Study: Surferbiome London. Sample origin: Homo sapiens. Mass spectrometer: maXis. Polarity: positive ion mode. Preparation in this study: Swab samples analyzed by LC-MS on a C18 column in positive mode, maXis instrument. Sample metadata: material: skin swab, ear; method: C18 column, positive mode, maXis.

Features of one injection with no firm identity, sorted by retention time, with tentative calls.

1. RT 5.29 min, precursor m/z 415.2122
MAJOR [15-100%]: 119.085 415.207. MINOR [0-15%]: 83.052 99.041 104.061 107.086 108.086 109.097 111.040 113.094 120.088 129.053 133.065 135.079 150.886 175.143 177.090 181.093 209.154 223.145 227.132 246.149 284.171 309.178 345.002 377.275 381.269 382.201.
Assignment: Ion C24H31O6+, likely [M+H]+ of C24H30O6; structure open.

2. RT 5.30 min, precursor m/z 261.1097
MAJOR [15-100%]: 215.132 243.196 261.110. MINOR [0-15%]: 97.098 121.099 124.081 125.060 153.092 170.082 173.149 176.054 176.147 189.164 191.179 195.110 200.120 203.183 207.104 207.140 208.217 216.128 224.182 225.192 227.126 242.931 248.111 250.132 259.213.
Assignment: Ion formula probably C13H18NaO4+. This ion alone may not settle the call. Some main peaks are unassigned, so the spectrum may be mixed.

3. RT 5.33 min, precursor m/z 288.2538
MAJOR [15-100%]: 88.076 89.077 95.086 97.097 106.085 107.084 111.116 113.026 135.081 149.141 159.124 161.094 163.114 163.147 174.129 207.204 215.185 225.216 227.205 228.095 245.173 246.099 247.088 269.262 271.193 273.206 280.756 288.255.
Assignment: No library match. Formula: undetermined. Low-mass fragments fit 111.116 C8H15+, 106.085 C4H12NO2+, 88.076 C4H10NO+.

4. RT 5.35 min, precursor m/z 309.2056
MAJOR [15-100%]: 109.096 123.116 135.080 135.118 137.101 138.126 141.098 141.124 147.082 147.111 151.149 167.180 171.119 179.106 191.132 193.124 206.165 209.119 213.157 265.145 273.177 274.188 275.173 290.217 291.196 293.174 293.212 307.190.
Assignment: Ion formula probably C18H29O4+.

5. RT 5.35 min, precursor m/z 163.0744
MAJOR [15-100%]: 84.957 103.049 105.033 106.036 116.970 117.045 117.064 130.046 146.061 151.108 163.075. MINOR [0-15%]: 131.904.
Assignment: Composition C10H11O2+; not identified further. A better scan would help confirm this.

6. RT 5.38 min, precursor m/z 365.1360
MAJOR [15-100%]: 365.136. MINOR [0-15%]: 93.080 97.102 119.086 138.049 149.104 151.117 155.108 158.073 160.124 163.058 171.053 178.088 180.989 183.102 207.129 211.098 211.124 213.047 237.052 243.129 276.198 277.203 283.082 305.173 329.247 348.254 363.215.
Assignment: Ion formula probably C20H22NaO5+. A better scan would help confirm this.

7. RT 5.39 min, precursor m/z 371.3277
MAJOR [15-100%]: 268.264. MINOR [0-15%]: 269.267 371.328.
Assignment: Composition C21H43N2O3+; not identified further. A better scan would help confirm this.

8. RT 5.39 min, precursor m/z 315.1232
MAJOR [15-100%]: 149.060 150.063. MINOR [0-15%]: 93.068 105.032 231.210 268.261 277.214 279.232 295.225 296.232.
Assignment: Ion C18H19O5+, likely [M+H]+ of C18H18O5; structure open.
Candidates for C18H18O5 [M+H]+, with the chance of each: 0.34 Diethylene glycol dibenzoate, O=C(OCCOCCOC(=O)c1ccccc1)c1ccccc1 | 0.66 not listed

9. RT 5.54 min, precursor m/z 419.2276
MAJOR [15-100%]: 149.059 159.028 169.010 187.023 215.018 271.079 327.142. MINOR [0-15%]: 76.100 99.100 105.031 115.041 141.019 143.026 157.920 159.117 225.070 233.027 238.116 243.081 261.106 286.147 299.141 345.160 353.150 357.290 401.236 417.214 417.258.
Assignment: Ion C20H35O9+, likely [M+H]+ of C20H34O9; structure open. Likely class: Carboxylic acids and derivatives. A better scan would help confirm this.

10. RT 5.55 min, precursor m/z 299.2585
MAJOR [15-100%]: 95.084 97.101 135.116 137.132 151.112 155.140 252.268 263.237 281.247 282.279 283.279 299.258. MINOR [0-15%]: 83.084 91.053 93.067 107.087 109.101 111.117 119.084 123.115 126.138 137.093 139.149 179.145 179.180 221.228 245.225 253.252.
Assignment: Composition C18H35O3+; not identified further.

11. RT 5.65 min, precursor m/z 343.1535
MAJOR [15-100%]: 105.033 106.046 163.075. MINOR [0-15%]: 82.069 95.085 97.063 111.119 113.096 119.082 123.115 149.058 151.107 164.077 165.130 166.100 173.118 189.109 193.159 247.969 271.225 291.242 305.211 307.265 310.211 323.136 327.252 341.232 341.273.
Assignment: Tentatively Di(propylene glycol) dibenzoate, CC(COCC(C)OC(=O)c1ccccc1)OC(=O)c1ccccc1 or a related isomer (C20H22O5, [M+H]+).
Candidates for C20H22O5 [M+H]+, with the chance of each: 0.42 Di(propylene glycol) dibenzoate, CC(COCC(C)OC(=O)c1ccccc1)OC(=O)c1ccccc1 | 0.03 2-(2-benzoyloxypropoxy)propyl benzoate, CC(COC(=O)c1ccccc1)OCC(C)OC(=O)c1ccccc1 | 0.55 not listed

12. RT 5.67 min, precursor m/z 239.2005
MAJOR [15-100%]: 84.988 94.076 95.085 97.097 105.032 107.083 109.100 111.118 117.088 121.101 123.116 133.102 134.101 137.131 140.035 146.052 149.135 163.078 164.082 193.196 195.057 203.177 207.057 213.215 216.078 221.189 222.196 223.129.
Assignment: Composition C15H27O2+; not identified further. Some main peaks are unassigned, so the spectrum may be mixed.

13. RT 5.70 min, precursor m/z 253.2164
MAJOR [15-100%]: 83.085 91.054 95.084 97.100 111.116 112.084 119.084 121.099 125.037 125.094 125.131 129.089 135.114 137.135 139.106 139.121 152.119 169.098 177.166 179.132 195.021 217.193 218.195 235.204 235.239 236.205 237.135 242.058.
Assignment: Composition C16H29O2+; not identified further. Some main peaks are unassigned, so the spectrum may be mixed.

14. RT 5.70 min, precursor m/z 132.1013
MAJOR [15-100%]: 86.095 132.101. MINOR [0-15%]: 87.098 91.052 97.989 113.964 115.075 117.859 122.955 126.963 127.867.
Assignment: Ion formula probably C6H14NO2+.

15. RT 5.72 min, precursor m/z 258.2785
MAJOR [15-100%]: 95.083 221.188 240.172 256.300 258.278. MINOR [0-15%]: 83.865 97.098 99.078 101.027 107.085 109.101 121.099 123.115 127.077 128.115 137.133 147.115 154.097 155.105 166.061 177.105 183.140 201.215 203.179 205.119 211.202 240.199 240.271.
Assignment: Ion formula probably C16H36NO+. A better scan would help confirm this.

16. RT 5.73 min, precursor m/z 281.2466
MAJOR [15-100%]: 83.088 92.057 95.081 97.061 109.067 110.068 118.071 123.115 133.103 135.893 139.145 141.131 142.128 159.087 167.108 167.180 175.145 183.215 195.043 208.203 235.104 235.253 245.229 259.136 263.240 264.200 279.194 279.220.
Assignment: Ion formula probably C18H33O2+. A better scan would help confirm this. Some main peaks are unassigned, so the spectrum may be mixed.

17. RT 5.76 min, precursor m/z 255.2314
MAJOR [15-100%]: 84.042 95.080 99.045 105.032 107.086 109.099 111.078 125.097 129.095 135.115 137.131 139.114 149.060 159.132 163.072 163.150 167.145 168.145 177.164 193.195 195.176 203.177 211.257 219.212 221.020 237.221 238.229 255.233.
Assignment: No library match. Formula: undetermined.

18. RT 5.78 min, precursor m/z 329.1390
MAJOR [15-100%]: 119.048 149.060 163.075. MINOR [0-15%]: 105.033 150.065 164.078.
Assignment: Tentatively 2-(2-benzoyloxyethoxy)ethyl 4-methylbenzoate, Cc1ccc(C(=O)OCCOCCOC(=O)c2ccccc2)cc1 (C19H20O5, [M+H]+). Likely class: Benzene and substituted derivatives.
Candidates for C19H20O5 [M+H]+, with the chance of each: 0.59 2-(2-benzoyloxyethoxy)ethyl 4-methylbenzoate, Cc1ccc(C(=O)OCCOCCOC(=O)c2ccccc2)cc1 | 0.41 not listed

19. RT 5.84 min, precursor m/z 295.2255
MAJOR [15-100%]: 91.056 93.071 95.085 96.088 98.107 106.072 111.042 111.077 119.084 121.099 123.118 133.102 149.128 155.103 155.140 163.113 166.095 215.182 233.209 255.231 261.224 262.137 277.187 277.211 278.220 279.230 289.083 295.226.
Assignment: Ion formula probably C18H31O3+. A better scan would help confirm this. Some main peaks are unassigned, so the spectrum may be mixed.
